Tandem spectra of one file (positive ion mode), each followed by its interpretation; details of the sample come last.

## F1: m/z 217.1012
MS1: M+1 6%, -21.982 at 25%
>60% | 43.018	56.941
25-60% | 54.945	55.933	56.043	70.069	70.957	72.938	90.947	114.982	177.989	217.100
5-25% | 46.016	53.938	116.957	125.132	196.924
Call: Reads as inorganic or metal-containing ion. This scan alone may not settle the call. (p = 0.78). RT 23.1 min. CE 20.

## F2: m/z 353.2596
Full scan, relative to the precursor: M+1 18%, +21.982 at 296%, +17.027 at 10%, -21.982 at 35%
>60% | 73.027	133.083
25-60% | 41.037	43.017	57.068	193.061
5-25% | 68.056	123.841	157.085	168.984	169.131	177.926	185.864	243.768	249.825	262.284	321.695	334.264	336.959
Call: Small ions: 73.027 C3H5O2+, 43.017 C2H3O+, 41.037 C3H5+. No confident formula. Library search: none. RT 23.1 min. CE 20.

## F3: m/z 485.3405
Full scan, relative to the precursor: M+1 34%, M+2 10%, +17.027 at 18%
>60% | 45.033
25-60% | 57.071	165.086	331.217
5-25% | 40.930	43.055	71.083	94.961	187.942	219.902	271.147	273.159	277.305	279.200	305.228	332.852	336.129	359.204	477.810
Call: Small ions: 71.083 C5H11+, 57.071 C4H9+, 45.033 C2H5O+, 43.055 C3H7+. No confident formula. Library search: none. RT 23.1 min. CE 20.

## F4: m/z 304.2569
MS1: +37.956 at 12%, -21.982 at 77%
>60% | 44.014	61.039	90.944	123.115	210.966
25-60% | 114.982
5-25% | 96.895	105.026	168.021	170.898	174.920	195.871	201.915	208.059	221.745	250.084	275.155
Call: Ion formula probably C18H35NNaO+. This ion alone may not settle the call. Much of the strong signal is not assigned to this ion. RT 23.1 min. CE 20.

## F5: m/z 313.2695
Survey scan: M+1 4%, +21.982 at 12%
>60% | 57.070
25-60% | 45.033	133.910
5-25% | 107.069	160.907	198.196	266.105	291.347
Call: Ion formula probably C19H37O3+. This scan alone may not settle the call. (p = 0.81). RT 23.1 min. CE 20.
Assigned peaks: 107.069: C4H11O3+; 57.070: C4H9+; 45.033: C2H5O+

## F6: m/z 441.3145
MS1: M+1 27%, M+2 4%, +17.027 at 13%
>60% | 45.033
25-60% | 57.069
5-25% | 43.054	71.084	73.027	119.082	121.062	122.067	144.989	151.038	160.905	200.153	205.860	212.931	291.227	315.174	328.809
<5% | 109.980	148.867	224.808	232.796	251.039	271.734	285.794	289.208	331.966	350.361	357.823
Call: Ion formula probably C25H45O6+. This scan alone may not settle the call. (p = 0.72). RT 23.1 min. CE 20.
Structure candidates for C25H44O6 [M+H]+, most likely first: CCCCCCCCCc1ccc(OCCOCCOCCOCCOCCO)cc1: 0.28; CCCCCCCCCc1ccccc1OCCOCCOCCOCCOCCO: 0.04; other: 0.68
Assigned peaks: 291.227: C19H31O2+; 151.038: C8H7O3+; 73.027: C3H5O2+; 71.084: C5H11+; 57.069: C4H9+; 45.033: C2H5O+; 43.054: C3H7+

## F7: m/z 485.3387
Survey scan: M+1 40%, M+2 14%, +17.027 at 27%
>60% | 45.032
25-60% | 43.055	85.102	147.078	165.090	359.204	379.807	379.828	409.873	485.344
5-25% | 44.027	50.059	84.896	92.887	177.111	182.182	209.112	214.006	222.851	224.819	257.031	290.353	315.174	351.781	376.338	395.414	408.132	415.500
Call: Small ions: 85.102 C6H13+, 45.032 C2H5O+, 43.055 C3H7+. No confident formula. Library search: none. RT 23.1 min. CE 20.

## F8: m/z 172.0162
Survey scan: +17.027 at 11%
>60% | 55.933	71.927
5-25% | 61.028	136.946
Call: Reads as inorganic or metal-containing ion. (p = 0.65). RT 23.1 min. CE 20.

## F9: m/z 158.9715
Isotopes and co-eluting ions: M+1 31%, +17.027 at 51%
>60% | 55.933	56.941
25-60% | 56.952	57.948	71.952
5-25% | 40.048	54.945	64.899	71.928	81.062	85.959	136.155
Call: Probably not a sample metabolite as such: iron adduct ion, FeC4H7O3+. This scan alone may not settle the call. (p = 0.90). RT 23.1 min. CE 20.

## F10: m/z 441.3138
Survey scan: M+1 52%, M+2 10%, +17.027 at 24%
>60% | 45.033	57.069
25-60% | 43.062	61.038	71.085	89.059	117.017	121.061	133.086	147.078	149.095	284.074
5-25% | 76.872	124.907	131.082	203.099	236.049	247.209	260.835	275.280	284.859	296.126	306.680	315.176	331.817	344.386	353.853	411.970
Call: Ion formula probably C25H45O6+. This scan alone may not settle the call. (p = 0.72). RT 23.1 min. CE 20.
Structure candidates for C25H44O6 [M+H]+, most likely first: CCCCCCCCCc1ccc(OCCOCCOCCOCCOCCO)cc1: 0.28; CCCCCCCCCc1ccccc1OCCOCCOCCOCCOCCO: 0.04; other: 0.68
Assigned peaks: 315.176: C16H27O6+; 149.095: C10H13O+; 117.017: C4H5O4+; 71.085: C5H11+; 57.069: C4H9+; 45.033: C2H5O+

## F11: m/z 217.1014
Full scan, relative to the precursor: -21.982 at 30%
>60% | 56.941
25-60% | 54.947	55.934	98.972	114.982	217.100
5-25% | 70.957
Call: Reads as inorganic or metal-containing ion. (p = 0.80). RT 23.1 min. CE 20.

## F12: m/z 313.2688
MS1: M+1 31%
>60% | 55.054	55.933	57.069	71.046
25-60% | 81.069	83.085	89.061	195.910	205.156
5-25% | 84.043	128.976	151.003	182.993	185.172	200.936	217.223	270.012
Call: Ion formula probably C19H37O3+. This scan alone may not settle the call. Much of the strong signal is not assigned to this ion. RT 23.1 min. CE 20.

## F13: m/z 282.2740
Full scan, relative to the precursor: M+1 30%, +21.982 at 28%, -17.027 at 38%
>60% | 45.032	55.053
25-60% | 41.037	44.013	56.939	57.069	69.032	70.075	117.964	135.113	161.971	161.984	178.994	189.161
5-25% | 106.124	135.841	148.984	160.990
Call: The ion is C18H36NO+. This scan alone may not settle the call. (p = 0.91). RT 23.1 min. CE 20.
Structure candidates, most likely first: Palmitoylethanolamide, CCCCCCCCCCCCCCCC(=O)NCCO as [M+H-H2O]+: 0.09; CC[N+](C)(CC)CCOCCC1CCC2CC1C2(C)C as [M]+: 0.04; other: 0.87
Assigned peaks: 69.032: C4H5O+; 57.069: C4H9+; 55.053: C4H7+; 45.032: C2H5O+; 44.013: CH2NO+; 41.037: C3H5+

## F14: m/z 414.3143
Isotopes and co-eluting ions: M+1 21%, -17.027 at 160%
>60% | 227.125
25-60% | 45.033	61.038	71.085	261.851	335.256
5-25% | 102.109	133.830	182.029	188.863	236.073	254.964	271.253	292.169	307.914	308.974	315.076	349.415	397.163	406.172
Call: Small ions: 71.085 C5H11+, 45.033 C2H5O+. No confident formula. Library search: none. RT 23.1 min. CE 20.

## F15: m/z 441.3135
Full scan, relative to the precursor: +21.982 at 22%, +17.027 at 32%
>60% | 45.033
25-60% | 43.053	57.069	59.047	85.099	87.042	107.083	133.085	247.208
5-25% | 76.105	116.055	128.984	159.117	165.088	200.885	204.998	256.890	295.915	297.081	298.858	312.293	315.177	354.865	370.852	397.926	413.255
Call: Ion formula probably C25H45O6+. This scan alone may not settle the call. (p = 0.72). RT 23.1 min. CE 20.
Structure candidates for C25H44O6 [M+H]+, most likely first: CCCCCCCCCc1ccc(OCCOCCOCCOCCOCCO)cc1: 0.28; CCCCCCCCCc1ccccc1OCCOCCOCCOCCOCCO: 0.04; other: 0.68
Assigned peaks: 315.177: C16H27O6+; 159.117: C12H15+; 107.083: C8H11+; 87.042: C4H7O2+; 85.099: C6H13+; 57.069: C4H9+; 45.033: C2H5O+; 43.053: C3H7+

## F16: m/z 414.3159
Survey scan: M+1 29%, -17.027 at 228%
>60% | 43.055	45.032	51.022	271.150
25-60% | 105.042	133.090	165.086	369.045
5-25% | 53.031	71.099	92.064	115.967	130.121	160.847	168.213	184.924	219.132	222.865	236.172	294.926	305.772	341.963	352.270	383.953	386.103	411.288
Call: Small ions: 45.032 C2H5O+, 43.055 C3H7+. No confident formula. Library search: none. RT 23.1 min. CE 20.

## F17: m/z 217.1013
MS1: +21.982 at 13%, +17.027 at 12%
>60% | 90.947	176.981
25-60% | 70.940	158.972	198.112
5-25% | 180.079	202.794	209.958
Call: Reads as inorganic or metal-containing ion. This scan alone may not settle the call. (p = 0.78). RT 23.1 min. CE 20.

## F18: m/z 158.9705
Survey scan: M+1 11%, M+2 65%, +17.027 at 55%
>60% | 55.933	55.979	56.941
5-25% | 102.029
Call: Reads as inorganic or metal-containing ion. (p = 0.65). RT 23.1 min. CE 20.

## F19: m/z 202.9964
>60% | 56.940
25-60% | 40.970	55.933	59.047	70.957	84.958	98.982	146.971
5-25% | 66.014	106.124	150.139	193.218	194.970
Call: Reads as inorganic or metal-containing ion. (p = 0.65). RT 23.1 min. CE 20.

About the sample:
Organism or sample type: Homo sapiens
Mass spectrometer: Bruker TIMS tof MS
Extract: untreated raw urine
Material: urine
Sample metadata: sample source: Urine; chromatography: Reversed phase; Bruker Intensity Solo 1.8 C18-2 (2.1 × 100 mm 1.8 μm 90 Å)
Title: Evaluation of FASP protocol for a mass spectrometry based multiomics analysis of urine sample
